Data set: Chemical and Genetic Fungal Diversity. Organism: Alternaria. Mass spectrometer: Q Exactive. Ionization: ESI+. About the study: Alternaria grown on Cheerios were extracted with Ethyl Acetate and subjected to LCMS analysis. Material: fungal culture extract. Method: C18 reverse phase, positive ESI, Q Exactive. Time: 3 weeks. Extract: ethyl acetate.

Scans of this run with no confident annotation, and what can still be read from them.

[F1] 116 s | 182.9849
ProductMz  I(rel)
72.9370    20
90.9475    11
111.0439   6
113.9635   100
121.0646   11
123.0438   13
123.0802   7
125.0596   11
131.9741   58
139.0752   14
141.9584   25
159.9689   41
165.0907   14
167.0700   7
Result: Probably not a sample metabolite as such: iron adduct ion, FeC5H7N2O2+. This scan alone may not settle the call.

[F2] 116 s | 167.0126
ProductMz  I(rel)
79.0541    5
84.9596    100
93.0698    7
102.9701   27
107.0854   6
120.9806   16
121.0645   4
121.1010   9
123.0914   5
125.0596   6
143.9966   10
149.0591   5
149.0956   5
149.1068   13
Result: Probably not a sample metabolite as such: calcium adduct ion, CaC5H7N2O2+. This scan alone may not settle the call.

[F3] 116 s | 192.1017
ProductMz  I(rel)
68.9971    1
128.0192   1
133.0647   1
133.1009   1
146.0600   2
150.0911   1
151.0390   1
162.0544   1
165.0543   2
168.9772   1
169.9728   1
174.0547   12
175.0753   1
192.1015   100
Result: Composition C11H14NO2+; not identified further. This scan alone may not settle the call.

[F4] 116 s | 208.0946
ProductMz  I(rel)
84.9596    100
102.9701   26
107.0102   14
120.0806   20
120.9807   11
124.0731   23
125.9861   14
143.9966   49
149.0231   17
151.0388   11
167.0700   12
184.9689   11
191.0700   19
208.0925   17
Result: Tentative composition C9H15NNaO3+. This ion alone may not settle the call. Some main peaks are unassigned, so the spectrum may be mixed.

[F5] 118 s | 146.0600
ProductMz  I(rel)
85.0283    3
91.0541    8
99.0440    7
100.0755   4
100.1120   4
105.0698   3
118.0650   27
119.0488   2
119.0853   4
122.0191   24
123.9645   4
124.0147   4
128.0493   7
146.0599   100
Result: Tentative composition C9H8NO+.

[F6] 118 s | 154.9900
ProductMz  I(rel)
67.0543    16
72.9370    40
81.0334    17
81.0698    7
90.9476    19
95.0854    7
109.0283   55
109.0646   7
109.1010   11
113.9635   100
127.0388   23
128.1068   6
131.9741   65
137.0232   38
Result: Probably not a sample metabolite as such: iron adduct ion, FeC4H7N2O+.

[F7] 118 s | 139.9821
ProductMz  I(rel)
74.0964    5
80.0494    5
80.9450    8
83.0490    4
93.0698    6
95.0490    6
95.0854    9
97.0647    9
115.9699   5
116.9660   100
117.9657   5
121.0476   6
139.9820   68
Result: No formula scored well. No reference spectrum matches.

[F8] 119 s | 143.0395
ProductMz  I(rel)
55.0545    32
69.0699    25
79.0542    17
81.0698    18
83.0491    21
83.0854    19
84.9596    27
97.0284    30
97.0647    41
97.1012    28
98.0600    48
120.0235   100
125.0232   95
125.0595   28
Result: Small ions: 98.0600 C5H8NO+, 97.0647 C6H9O+, 83.0491 C5H7O+, 81.0698 C6H9+, 79.0542 C6H7+, 69.0699 C5H9+. No formula scored well. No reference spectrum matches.

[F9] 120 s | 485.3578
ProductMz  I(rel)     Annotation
102.0913   100        C5H12NO+
123.1163   12         C9H15+
184.1696   10         C11H22NO+
354.9480   6
416.9791   6
475.1644   5
485.3577   65         C26H49N2O6+ (precursor)
Result: Likely CC1(C)CC(OC(=O)CCC(=O)OC2CC(C)(C)N(CCO)C(C)(C)C2)CC(C)(C)N1CCO (C26H48N2O6, [M+H]+).
Possible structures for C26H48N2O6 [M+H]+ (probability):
CC1(C)CC(OC(=O)CCC(=O)OC2CC(C)(C)N(CCO)C(C)(C)C2)CC(C)(C)N1CCO 0.70
CCON1C(C)(C)CC(OC(=O)CCC(=O)OC2CC(C)(C)N(OCC)C(C)(C)C2)CC1(C)C 0.04
something else 0.26

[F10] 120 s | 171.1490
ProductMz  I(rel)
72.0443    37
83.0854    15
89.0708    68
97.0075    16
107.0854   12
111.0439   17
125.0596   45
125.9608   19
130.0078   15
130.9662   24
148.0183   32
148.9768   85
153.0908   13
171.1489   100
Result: Tentative composition C9H19N2O+.

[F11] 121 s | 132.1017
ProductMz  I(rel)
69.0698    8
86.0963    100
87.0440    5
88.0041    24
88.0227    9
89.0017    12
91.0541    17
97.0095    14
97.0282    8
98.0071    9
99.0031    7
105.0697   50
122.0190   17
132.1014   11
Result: Ion C6H14NO2+, likely [M+H]+ of C6H13NO2; structure open. Some main peaks are unassigned, so the spectrum may be mixed.

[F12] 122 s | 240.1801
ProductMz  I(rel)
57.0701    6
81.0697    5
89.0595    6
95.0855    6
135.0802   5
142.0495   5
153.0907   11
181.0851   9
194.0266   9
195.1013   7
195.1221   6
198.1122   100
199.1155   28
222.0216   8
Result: Tentative composition C10H26NO5+. This scan alone may not settle the call. Some main peaks are unassigned, so the spectrum may be mixed.

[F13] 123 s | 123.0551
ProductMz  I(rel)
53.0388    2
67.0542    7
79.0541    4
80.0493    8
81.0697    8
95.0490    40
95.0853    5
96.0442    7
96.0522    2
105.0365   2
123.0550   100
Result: Composition C6H7N2O+; not identified further.

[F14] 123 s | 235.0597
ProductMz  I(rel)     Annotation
147.1165   6
157.1009   7
159.1165   8
161.0957   8
175.0751   11
175.1114   10
189.0543   48         C11H9O3+ (CH2O2 lost)
189.0905   16
189.1268   7
193.0492   38         C10H9O4+ (C2H2O lost)
217.0492   100        C12H9O4+ (H2O lost)
217.0838   34
218.0526   6
235.0587   15         C12H11O5+ (precursor)
Result: Ion C12H11O5+, likely [M+H]+ of C12H10O5; structure open.
Possible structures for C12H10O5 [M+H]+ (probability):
Cc1cc(=O)c2c(CC(=O)O)cc(O)cc2o1 0.12
Anhydrobrazilic Acid, COc1ccc2c(=O)c(CC(=O)O)coc2c1 0.08
6-acetyl-5,7-dihydroxy-2-methylchromen-4-one, CC(=O)c1c(O)cc2oc(C)cc(=O)c2c1O 0.04
something else 0.76

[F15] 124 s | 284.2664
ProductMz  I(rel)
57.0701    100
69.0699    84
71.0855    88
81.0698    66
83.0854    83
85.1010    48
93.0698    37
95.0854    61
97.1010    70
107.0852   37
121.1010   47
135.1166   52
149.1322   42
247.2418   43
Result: Tentative composition C18H35O2+. The selected precursor is its M+1 isotope peak.

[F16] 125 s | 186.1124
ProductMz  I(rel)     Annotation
57.0701    99         C4H9+
67.0542    15         C5H7+
81.0698    56         C6H9+
85.0283    61         C4H5O2+
85.0646    13         C5H9O+
93.0697    14         C7H9+ (C2H7NO3 lost)
95.0854    11         C7H11+ (C2H5NO3 lost)
102.0548   91         C4H8NO2+ (C5H8O lost)
102.0912   100        C5H12NO+ (C4H4O2 lost)
121.1010   42
123.0802   16         C8H11O+ (CH5NO2 lost)
123.1166   18
125.0595   10         C7H9O2+ (C2H7NO lost)
167.1064   25
Result: Ion C9H16NO3+, likely [M+H]+ of C9H15NO3; structure open.
Possible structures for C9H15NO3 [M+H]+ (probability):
CC(=O)CC(=O)NC(=O)CC(C)C (in silico) 0.07
2-methyl-N-(3-oxobutanoyl)butanamide, CCC(C)C(=O)NC(=O)CC(C)=O 0.06
N-(3-oxobutanoyl)pentanamide, CCCCC(=O)NC(=O)CC(C)=O 0.04
something else 0.83

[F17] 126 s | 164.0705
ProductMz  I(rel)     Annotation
55.0293    5
79.0542    5          C6H7+ (C3H3NO2 lost)
91.0541    6          C7H7+ (C2H3NO2 lost)
105.0333   4          C7H5O+ (C2H5NO lost)
105.0698   15         C8H9+ (CHNO2 lost)
119.0854   9
122.0962   6
123.0437   7          C7H7O2+ (C2H3N lost)
136.0753   4          C8H10NO+ (CO lost)
139.9820   6
140.9819   5
147.0437   6          C9H7O2+ (NH3 lost)
147.0803   8
164.0702   100        C9H10NO2+ (precursor)
Result: Tentative composition C9H10NO2+.

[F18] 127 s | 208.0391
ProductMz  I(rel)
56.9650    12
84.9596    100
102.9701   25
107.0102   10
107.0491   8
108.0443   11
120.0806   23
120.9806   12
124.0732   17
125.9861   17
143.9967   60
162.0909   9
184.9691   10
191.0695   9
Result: Reads as inorganic or metal-containing ion. This scan alone may not settle the call.

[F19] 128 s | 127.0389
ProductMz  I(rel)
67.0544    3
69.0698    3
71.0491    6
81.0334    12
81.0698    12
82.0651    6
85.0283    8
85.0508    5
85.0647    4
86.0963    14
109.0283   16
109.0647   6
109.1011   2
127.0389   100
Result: Neutral losses: H2O to 109.0283, C2H2O to 85.0283, CH2O2 to 81.0334. Small ions: 109.0283 C6H5O2+, 85.0283 C4H5O2+, 81.0334 C5H5O+, 71.0491 C4H7O+, 67.0544 C5H7+. No formula scored well. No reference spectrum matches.

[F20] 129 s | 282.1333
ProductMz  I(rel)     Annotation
55.0545    39         C4H7+
57.0701    48         C4H9+
69.0699    100        C5H9+
71.0855    36         C5H11+
81.0698    60         C6H9+
83.0854    96         C6H11+
95.0855    72         C7H11+
97.1011    96         C7H13+
109.1011   47         C8H13+
111.1167   44         C8H15+
237.0754   74         C12H13O5+ (C2H7N lost)
245.2263   51
258.0914   54
263.2366   34
Result: Ion C14H20NO5+, likely [M+NH4]+ of C14H16O5; structure open.
Possible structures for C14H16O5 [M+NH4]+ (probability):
ethyl 4,6-dimethoxy-3-methyl-1-benzofuran-2-carboxylate, CCOC(=O)c1oc2cc(OC)cc(OC)c2c1C 0.12
CCOC(=O)c1c(C)oc2cc(OCC)c(O)cc12 0.08
ethyl 5,6-dimethoxy-2-methyl-1-benzofuran-3-carboxylate, CCOC(=O)c1c(C)oc2cc(OC)c(OC)cc12 0.08
something else 0.72

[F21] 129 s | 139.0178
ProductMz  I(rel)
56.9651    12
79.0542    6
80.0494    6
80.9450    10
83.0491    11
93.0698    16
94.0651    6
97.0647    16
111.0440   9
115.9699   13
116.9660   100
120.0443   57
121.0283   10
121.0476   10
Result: No formula scored well. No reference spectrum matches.

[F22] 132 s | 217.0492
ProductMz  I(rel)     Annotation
116.1069   4
172.0966   4
176.9716   4
189.0544   85         C11H9O3+ (CO lost)
190.0577   5
194.9433   6
217.0493   100        C12H9O4+ (precursor)
Result: Tentative composition C12H9O4+.

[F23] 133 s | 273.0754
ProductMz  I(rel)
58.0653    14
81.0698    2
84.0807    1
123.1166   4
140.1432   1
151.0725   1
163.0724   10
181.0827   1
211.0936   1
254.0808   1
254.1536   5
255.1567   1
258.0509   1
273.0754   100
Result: Tentative composition C15H13O5+.

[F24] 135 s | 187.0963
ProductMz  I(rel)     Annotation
57.0701    100        C4H9+
81.0698    28         C6H9+
85.0283    53         C4H5O2+
85.0647    11         C5H9O+
88.0214    18
95.0854    25         C7H11+ (C2H4O4 lost)
99.0440    19         C5H7O2+ (C4H8O2 lost)
102.0549   78
102.0912   90
103.0946   11
123.0803   48         C8H11O+ (CH2O2 + H2O lost)
123.1166   12
141.0909   41         C8H13O2+ (CH2O2 lost)
151.0751   26         C9H11O2+ (2 H2O lost)
Result: Tentative composition C9H15O4+.

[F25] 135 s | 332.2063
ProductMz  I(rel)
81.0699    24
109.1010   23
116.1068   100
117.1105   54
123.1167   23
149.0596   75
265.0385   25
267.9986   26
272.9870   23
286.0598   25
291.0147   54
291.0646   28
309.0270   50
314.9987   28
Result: Tentative composition C16H30NO6+.

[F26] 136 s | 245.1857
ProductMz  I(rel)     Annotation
81.0334    4          C5H5O+
86.0963    100        C5H12N+
200.0704   42
228.0652   42
245.1858   8          C12H25N2O3+ (precursor)
Result: [M+H]+ of C12H24N2O3; probably Leucylleucine, CC(C)CC(N)C(=O)NC(CC(C)C)C(=O)O or a near isomer. Likely class: Carboxylic acids and derivatives.
Possible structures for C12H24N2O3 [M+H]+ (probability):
Leucylleucine, CC(C)CC(N)C(=O)NC(CC(C)C)C(=O)O 0.06
Isoleucylisoleucine, CCC(C)C(N)C(=O)NC(C(=O)O)C(C)CC 0.04
H-Leu-Ile-OH, CCC(C)C(NC(=O)C(N)CC(C)C)C(=O)O 0.03
something else 0.87

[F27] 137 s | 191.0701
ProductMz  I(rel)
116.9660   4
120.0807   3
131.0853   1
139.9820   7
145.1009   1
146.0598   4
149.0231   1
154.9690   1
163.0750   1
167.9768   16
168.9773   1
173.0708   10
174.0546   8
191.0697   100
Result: Probably not a sample metabolite as such: calcium adduct ion, CaC5H15N2O3+.

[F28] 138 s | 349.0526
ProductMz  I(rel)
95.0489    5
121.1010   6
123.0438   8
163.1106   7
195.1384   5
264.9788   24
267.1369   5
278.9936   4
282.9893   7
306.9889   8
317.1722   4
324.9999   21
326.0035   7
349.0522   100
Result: Tentative composition C14H14NaO9+. This ion alone may not settle the call.

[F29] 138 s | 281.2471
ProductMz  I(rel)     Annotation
55.0544    23         C4H7+
57.0701    26         C4H9+
69.0699    65         C5H9+
81.0698    42         C6H9+
83.0854    62         C6H11+
95.0854    49         C7H11+
97.1011    64         C7H13+
109.1011   32         C8H13+
111.1167   30         C8H15+
133.1011   23         C10H13+
147.1165   24         C11H15+
245.2258   40         C18H29+ (2 H2O lost)
258.0913   100
263.2363   39         C18H31O+ (H2O lost)
Result: Composition C18H33O2+; not identified further. Likely class: Fatty Acyls.
